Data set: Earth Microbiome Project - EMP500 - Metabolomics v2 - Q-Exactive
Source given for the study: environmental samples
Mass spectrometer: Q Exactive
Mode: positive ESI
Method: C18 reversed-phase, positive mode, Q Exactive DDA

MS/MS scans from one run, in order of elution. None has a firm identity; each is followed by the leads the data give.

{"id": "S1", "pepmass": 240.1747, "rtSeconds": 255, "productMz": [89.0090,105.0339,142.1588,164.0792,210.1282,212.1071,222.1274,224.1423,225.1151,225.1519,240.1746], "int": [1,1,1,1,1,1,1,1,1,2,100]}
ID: Tentative composition C17H22N+.

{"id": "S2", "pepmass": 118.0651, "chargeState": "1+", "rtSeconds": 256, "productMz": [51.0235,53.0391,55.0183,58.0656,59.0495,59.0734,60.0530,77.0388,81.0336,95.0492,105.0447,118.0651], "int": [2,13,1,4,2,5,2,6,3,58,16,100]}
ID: Tentative composition C8H8N+.

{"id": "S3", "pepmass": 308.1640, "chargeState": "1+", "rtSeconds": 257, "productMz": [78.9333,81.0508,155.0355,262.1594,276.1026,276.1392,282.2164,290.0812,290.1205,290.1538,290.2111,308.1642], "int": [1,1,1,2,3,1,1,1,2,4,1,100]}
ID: Losses from the precursor: H2O to 290.1538, CH2O2 to 262.1594. No formula scored well. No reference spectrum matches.

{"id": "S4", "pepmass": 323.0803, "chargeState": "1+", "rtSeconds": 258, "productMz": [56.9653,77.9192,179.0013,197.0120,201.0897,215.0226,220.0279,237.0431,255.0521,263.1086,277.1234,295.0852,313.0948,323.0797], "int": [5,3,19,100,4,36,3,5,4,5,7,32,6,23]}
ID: Reads as metal adduct ion.

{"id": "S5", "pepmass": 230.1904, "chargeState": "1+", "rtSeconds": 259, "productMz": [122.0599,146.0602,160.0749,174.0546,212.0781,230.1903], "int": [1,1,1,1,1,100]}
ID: Ion formula C16H24N+; adduct and structure open. Another ion of the same compound would help confirm this.

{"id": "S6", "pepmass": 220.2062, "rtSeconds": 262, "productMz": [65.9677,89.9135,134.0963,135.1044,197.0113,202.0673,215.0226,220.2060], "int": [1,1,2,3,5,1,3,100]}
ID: Tentative composition C15H26N+.

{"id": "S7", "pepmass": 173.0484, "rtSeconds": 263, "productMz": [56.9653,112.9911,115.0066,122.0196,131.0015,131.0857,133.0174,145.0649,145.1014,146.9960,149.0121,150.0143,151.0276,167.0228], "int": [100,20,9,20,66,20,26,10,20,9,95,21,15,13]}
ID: Probably not a sample metabolite as such: calcium adduct ion, CaC6H13O3+.

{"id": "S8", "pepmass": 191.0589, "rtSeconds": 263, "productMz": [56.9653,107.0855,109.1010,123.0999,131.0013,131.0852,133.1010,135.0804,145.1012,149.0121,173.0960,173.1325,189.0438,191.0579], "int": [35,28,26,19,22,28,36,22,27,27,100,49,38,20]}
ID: Losses from the precursor: C3H6 to 149.0121. No formula scored well. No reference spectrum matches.

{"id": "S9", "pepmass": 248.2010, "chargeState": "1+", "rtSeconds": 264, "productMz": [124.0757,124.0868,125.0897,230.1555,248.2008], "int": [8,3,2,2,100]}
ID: Tentatively COc1ccc(NCC(C)CCC=C(C)C)cc1 (C16H25NO, [M+H]+).
Peaks: 248.2008 = C16H26NO+ (precursor); 124.0757 = C7H10NO+ (loss of C9H16)
Chance of each structure for C16H25NO [M+H]+: COc1ccc(NCC(C)CCC=C(C)C)cc1 60%; CCCCCC=CCCCNc1ccc(O)cc1 5%; something else 35%

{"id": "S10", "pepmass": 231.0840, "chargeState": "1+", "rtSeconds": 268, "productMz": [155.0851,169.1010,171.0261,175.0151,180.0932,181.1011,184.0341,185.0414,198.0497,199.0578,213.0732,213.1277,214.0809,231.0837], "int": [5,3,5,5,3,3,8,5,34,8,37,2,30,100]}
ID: Ion C14H15OS+, likely [M+H]+ of C14H14OS; structure open.
Peaks: 231.0837 = C14H15OS+ (precursor); 214.0809 = C14H14S+•; 213.0732 = C14H13S+ (loss of H2O); 199.0578 = C13H11S+ (loss of CH4O); 198.0497 = C13H10S+•; 185.0414 = C12H9S+ (loss of C2H6O); 184.0341 = C12H8S+•; 181.1011 = C14H13+ (loss of H2OS); 171.0261 = C11H7S+ (loss of C3H8O); 169.1010 = C13H13+ (loss of CH2OS); 155.0851 = C12H11+ (loss of C2H4OS)

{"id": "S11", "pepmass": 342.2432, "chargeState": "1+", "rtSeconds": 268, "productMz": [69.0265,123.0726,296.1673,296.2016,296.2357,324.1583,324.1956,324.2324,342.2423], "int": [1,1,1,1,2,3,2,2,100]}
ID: Losses from the precursor: H2O to 324.2324, C2H6O to 296.2016. No formula scored well. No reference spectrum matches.

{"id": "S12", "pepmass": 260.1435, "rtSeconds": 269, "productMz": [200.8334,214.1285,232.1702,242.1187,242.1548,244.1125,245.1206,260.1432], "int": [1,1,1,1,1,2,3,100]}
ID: Tentative composition C19H18N+.
Peaks: 260.1432 = C19H18N+ (precursor); 245.1206 = C18H15N+•; 244.1125 = C18H14N+ (loss of CH4)

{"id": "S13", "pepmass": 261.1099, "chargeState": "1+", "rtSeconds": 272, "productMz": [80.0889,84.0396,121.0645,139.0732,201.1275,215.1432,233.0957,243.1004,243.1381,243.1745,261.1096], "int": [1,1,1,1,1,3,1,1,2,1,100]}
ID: Tentative composition C13H18NaO4+.

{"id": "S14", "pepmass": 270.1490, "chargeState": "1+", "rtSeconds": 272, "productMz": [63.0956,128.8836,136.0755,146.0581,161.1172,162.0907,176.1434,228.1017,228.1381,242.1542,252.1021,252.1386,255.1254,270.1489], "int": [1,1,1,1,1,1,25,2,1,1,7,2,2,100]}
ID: Ion formula C17H20NO2+; adduct and structure open.

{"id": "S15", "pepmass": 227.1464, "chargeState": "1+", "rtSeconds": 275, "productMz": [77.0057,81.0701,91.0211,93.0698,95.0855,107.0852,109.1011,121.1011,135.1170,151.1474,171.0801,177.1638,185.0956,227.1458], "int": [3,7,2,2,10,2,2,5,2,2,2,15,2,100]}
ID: Ion C13H23OS+, likely [M+H]+ of C13H22OS; structure open.
Peaks: 227.1458 = C13H23OS+ (precursor); 177.1638 = C13H21+ (loss of H2OS); 151.1474 = C11H19+ (loss of C2H4OS); 135.1170 = C10H15+ (loss of C3H8OS); 121.1011 = C9H13+ (loss of C4H10OS); 109.1011 = C8H13+ (loss of C5H10OS); 107.0852 = C8H11+ (loss of C5H12OS); 95.0855 = C7H11+ (loss of C6H12OS); 93.0698 = C7H9+ (loss of C6H14OS); 91.0211 = C3H7OS+ (loss of C10H16); 81.0701 = C6H9+ (loss of C7H14OS); 77.0057 = C2H5OS+ (loss of C11H18)

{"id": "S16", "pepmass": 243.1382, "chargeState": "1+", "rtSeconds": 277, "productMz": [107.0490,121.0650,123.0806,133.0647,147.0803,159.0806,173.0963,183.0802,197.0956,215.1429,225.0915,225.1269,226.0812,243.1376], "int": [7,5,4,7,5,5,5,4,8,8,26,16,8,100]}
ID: Ion formula C16H19O2+; adduct and structure open.
Peaks: 243.1376 = C16H19O2+ (precursor); 225.1269 = C16H17O+ (loss of H2O); 215.1429 = C15H19O+ (loss of CO); 197.0956 = C14H13O+ (loss of C2H6O); 183.0802 = C13H11O+ (loss of C3H8O); 173.0963 = C12H13O+ (loss of C4H6O); 159.0806 = C11H11O+ (loss of C5H8O); 147.0803 = C10H11O+ (loss of C6H8O); 133.0647 = C9H9O+ (loss of C7H10O); 123.0806 = C8H11O+ (loss of C8H8O); 121.0650 = C8H9O+ (loss of C8H10O); 107.0490 = C7H7O+ (loss of C9H12O)
Chance of each structure for C16H18O2 [M+H]+: CC1=C2CCc3cc(O)ccc3C2(C)CCC1=O 10%; something else 90%

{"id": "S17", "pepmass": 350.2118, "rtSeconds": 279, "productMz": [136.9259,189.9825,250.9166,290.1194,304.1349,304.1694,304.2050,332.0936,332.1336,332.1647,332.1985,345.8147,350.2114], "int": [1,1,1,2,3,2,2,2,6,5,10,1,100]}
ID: Tentative composition C23H28NO2+. A better scan would help confirm this.

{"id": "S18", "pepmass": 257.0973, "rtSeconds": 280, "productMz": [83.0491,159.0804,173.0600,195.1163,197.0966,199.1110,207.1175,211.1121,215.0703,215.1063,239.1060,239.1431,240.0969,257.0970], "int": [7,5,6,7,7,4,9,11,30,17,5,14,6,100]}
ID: Ion formula C14H18NaOS+; adduct and structure open. Another ion of the same compound would help confirm this.

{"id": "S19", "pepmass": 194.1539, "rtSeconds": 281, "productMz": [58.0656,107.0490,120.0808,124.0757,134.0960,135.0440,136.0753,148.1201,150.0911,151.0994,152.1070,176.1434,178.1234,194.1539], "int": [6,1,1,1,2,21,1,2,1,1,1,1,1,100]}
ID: Tentative composition C12H20NO+.

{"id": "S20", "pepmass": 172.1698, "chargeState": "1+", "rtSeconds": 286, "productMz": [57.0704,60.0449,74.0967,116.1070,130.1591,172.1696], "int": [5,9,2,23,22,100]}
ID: [M+H]+ of C10H21NO, probably N,N-Dibutylacetamide, CCCCN(CCCC)C(C)=O.
Peaks: 172.1696 = C10H22NO+ (precursor); 130.1591 = C8H20N+ (loss of C2H2O); 116.1070 = C6H14NO+ (piece *N(CCCC)C(C)=O); 74.0967 = C4H12N+ (loss of C6H10O); 60.0449 = C2H6NO+ (loss of C8H16); 57.0704 = C4H9+ (piece *CCCC)
Chance of each structure for C10H21NO [M+H]+: N,N-Dibutylacetamide, CCCCN(CCCC)C(C)=O 71%; something else 29%

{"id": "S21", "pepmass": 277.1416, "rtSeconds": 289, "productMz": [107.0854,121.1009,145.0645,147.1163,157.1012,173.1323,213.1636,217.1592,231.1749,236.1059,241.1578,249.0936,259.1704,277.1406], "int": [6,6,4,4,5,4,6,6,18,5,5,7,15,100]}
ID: Tentative composition C14H22NaO4+. A better scan would help confirm this.

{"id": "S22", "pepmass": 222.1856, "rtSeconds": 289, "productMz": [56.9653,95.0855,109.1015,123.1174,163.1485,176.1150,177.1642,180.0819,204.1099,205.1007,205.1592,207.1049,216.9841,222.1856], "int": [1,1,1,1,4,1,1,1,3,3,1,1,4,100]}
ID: Ion formula C14H24NO+; adduct and structure open.

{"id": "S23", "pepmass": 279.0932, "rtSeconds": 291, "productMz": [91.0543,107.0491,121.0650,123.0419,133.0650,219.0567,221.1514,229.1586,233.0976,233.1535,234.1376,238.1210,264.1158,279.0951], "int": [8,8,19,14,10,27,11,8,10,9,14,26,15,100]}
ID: Tentative composition C18H16OP+. A better scan would help confirm this.

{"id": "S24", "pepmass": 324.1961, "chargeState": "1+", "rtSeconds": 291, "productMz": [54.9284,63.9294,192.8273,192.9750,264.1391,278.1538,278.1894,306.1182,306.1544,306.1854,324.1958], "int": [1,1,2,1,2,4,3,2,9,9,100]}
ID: Tentative composition C21H26NO2+.

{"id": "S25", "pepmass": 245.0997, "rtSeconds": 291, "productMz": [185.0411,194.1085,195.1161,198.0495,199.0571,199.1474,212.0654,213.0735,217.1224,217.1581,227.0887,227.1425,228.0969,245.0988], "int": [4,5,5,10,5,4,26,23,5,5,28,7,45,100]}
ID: Tentative composition C15H17OS+.
Peaks: 245.0988 = C15H17OS+ (precursor); 228.0969 = C15H16S+•; 227.0887 = C15H15S+ (loss of H2O); 213.0735 = C14H13S+ (loss of CH4O); 212.0654 = C14H12S+•; 199.0571 = C13H11S+ (loss of C2H6O); 198.0495 = C13H10S+•; 195.1161 = C15H15+ (loss of H2OS); 194.1085 = C15H14+•; 185.0411 = C12H9S+ (loss of C3H8O)

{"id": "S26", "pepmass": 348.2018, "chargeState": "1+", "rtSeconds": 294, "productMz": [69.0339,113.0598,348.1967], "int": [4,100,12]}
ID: [M+NH4]+ of C16H26O7, probably Tetraethylene glycol dimethacrylate, C=C(C)C(=O)OCCOCCOCCOCCOC(=O)C(=C)C. Class: Carboxylic acids and derivatives.
Peaks: 113.0598 = C6H9O2+ (piece *CCOC(=O)C(=C)C)
Chance of each structure for C16H26O7 [M+NH4]+: Tetraethylene glycol dimethacrylate, C=C(C)C(=O)OCCOCCOCCOCCOC(=O)C(=C)C 83%; something else 17%

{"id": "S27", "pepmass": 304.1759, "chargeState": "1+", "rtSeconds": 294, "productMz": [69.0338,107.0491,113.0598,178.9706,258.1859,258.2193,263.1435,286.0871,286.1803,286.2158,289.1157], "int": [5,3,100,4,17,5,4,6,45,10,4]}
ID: Tentative composition C14H26NO6+. A better scan would help confirm this.
Peaks: 113.0598 = C6H9O2+ (loss of C8H17NO4); 69.0338 = C4H5O+

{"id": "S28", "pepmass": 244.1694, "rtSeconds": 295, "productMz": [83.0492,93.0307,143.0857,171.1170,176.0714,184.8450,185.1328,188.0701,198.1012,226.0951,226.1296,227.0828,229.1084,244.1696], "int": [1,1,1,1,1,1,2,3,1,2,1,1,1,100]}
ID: Tentative composition C16H22NO+.

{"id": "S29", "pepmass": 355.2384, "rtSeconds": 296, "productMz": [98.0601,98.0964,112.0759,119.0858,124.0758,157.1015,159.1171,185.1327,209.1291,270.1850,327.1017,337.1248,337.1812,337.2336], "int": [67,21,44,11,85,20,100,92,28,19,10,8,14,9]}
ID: Ranked ion formulas (unconfirmed): C22H31N2O2+ (81% of fragment height). The first would be C22H30N2O2 as [M+H]+. Assuming C22H31N2O2+: fragment formulas: 270.1850 C18H24NO+, 209.1291 C11H17N2O2+, 185.1327 C14H17+, 159.1171 C12H15+, 157.1015 C12H13+, 124.0758 C7H10NO+, 119.0858 C9H11+, 112.0759 C6H10NO+, 98.0964 C6H12N+, 98.0601 C5H8NO+. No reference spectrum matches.
